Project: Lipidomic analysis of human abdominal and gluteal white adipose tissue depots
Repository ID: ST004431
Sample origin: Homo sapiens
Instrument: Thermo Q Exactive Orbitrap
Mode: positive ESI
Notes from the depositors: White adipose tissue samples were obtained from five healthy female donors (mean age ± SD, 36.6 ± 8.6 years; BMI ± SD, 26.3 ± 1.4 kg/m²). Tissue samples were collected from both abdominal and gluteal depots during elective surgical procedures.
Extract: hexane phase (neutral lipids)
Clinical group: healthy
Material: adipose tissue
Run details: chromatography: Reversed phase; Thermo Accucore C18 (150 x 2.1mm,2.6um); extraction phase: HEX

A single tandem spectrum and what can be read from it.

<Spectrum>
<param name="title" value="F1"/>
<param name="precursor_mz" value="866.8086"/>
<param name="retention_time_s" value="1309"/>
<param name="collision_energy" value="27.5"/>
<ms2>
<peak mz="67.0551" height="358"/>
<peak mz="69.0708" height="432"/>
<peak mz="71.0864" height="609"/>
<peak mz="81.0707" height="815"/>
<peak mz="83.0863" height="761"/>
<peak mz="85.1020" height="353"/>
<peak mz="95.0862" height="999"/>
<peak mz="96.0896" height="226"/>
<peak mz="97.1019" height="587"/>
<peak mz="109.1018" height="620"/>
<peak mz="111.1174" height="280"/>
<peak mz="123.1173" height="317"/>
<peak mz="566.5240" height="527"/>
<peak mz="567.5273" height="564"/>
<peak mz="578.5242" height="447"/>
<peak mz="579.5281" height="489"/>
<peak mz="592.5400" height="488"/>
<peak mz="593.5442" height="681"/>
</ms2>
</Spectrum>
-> Tentative composition C54H106NO6+.
